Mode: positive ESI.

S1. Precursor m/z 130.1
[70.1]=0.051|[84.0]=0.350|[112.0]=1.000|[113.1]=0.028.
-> Best ion formula, uncertain: C5H12N3O+. This spectrum alone may not be enough to confirm it. RT 10.5 min. Collision energy 35.

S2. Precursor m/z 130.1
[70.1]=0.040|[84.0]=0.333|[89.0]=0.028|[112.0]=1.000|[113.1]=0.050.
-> Best ion formula, uncertain: C5H12N3O+. This spectrum alone may not be enough to confirm it. RT 10.4 min. Collision energy 35.

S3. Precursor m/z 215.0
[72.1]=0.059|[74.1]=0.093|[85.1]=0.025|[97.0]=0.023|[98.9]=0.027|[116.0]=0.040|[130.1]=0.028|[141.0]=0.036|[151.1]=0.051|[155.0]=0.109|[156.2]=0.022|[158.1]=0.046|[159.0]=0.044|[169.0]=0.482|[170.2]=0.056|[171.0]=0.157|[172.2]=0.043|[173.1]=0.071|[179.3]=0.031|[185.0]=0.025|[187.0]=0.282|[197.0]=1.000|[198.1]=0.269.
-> Best ion formula, uncertain: C6H8NaO7+. This spectrum alone may not be enough to confirm it. RT 10.3 min. Collision energy 35.

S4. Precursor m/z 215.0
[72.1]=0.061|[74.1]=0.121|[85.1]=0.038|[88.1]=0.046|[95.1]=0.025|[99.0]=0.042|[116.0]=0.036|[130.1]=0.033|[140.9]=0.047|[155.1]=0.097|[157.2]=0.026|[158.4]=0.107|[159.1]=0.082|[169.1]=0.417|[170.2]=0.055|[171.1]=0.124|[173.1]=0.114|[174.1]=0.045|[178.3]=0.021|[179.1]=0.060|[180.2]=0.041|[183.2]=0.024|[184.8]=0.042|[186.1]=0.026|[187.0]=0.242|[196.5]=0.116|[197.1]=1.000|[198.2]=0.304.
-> Best ion formula, uncertain: C6H8NaO7+. This spectrum alone may not be enough to confirm it. RT 10.2 min. Collision energy 35.

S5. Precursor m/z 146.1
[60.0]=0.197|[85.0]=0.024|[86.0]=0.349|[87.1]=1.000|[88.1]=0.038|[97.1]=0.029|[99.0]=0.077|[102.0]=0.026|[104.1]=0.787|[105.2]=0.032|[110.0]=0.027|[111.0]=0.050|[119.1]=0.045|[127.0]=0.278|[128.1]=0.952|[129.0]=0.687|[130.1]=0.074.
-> Best ion formula, uncertain: C5H12N3O2+. This spectrum alone may not be enough to confirm it. RT 10.5 min. Collision energy 35.

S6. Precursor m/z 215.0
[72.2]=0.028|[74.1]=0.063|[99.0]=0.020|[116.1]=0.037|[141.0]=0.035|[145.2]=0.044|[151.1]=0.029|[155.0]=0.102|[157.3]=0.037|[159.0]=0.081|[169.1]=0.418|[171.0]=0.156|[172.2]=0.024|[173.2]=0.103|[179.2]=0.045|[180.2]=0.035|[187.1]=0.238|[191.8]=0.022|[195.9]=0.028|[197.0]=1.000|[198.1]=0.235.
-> Best ion formula, uncertain: C6H8NaO7+. This spectrum alone may not be enough to confirm it. RT 10.3 min. Collision energy 35.

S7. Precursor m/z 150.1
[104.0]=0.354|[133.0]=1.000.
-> Best ion formula, uncertain: C5H12NO2S+. This spectrum alone may not be enough to confirm it. RT 10.6 min. Collision energy 35.

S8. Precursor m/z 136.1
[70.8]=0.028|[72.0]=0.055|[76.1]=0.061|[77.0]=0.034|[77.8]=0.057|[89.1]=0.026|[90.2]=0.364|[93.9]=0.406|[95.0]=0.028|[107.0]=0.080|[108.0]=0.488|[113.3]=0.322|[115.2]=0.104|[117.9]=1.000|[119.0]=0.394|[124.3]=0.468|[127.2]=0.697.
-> Best ion formula, uncertain: C5H6N5+. This spectrum alone may not be enough to confirm it. RT 10.5 min. Collision energy 35.

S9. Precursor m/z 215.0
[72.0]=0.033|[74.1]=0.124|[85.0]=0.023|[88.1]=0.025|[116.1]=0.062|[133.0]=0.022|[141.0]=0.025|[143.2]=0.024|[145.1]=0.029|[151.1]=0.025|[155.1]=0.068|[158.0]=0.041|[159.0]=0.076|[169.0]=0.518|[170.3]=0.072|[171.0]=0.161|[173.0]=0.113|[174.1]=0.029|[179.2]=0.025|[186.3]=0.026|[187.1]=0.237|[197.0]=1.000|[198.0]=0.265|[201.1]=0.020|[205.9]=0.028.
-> Best ion formula, uncertain: C6H8NaO7+. This spectrum alone may not be enough to confirm it. RT 10.2 min. Collision energy 35.

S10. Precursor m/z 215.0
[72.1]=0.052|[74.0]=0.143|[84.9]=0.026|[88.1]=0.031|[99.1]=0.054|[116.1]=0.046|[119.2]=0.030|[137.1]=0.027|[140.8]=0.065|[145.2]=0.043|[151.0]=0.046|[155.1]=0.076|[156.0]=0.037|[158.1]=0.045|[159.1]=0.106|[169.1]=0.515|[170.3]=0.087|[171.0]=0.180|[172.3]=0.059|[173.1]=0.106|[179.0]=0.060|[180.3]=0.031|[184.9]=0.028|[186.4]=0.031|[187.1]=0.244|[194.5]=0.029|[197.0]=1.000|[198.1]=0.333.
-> Best ion formula, uncertain: C6H8NaO7+. This spectrum alone may not be enough to confirm it. RT 10.1 min. Collision energy 35.

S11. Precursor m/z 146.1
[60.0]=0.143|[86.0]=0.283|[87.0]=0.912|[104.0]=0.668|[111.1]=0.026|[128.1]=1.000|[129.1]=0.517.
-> Best ion formula, uncertain: C5H12N3O2+. This spectrum alone may not be enough to confirm it. RT 10.5 min. Collision energy 35.

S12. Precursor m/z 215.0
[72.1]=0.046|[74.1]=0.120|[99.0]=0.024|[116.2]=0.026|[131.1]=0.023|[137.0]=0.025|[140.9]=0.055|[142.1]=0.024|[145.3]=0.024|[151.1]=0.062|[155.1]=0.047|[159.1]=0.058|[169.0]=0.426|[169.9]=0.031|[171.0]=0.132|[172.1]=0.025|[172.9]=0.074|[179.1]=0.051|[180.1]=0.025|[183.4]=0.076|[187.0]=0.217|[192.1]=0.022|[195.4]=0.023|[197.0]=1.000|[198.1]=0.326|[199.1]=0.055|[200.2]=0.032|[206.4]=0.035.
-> Best ion formula, uncertain: C6H8NaO7+. This spectrum alone may not be enough to confirm it. RT 10.4 min. Collision energy 35.

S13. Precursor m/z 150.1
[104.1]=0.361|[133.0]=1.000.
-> Best ion formula, uncertain: C5H12NO2S+. This spectrum alone may not be enough to confirm it. RT 10.5 min. Collision energy 35.

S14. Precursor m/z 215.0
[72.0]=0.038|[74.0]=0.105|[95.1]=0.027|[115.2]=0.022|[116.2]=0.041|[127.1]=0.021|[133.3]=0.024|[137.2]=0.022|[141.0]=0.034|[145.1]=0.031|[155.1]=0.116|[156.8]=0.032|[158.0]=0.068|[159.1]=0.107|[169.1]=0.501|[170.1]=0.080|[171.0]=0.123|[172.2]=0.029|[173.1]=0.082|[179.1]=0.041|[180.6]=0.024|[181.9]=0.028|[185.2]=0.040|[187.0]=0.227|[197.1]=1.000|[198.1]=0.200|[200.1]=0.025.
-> Best ion formula, uncertain: C6H8NaO7+. This spectrum alone may not be enough to confirm it. RT 10.4 min. Collision energy 35.

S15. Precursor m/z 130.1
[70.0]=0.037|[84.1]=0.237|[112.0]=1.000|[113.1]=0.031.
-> Best ion formula, uncertain: C5H12N3O+. This spectrum alone may not be enough to confirm it. RT 10.4 min. Collision energy 35.

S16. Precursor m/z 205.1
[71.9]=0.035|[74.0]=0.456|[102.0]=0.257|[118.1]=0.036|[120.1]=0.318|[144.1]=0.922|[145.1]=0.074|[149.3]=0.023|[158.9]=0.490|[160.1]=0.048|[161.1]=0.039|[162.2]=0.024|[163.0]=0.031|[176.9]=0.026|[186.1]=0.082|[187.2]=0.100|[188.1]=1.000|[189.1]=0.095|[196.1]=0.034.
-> Best ion formula, uncertain: C7H13N2O5+. This spectrum alone may not be enough to confirm it. RT 10.5 min. Collision energy 35.

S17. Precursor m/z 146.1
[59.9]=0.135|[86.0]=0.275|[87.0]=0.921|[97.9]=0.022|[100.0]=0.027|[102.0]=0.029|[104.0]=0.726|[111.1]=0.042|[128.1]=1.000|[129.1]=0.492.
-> Best ion formula, uncertain: C5H12N3O2+. This spectrum alone may not be enough to confirm it. RT 10.4 min. Collision energy 35.

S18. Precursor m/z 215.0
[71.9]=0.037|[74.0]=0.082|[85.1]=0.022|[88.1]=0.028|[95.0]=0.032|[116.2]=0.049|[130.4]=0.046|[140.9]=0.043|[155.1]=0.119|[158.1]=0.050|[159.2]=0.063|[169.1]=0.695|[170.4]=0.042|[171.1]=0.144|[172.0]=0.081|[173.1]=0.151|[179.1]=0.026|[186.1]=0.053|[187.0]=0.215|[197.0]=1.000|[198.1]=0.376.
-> Best ion formula, uncertain: C6H8NaO7+. This spectrum alone may not be enough to confirm it. RT 10.3 min. Collision energy 35.

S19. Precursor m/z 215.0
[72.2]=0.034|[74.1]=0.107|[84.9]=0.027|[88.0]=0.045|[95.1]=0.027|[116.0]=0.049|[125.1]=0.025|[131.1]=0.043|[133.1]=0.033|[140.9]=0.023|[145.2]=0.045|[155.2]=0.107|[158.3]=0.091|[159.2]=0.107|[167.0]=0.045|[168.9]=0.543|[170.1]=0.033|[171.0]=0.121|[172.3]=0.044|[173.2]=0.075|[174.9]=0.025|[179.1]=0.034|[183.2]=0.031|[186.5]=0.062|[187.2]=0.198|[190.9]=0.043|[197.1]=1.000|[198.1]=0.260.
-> Best ion formula, uncertain: C6H8NaO7+. This spectrum alone may not be enough to confirm it. RT 10.4 min. Collision energy 35.

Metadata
Listed for the study as a whole: Medicago truncatula, blank sample
Mass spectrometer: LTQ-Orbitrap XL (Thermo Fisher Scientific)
This injection: tissue: shoot; treatment: Unlabeled; organism: Medicago truncatula; cultivar: Jemalong A17
Study: Medicago truncatula shoot metabolite analysis using stable isotopes
Accession: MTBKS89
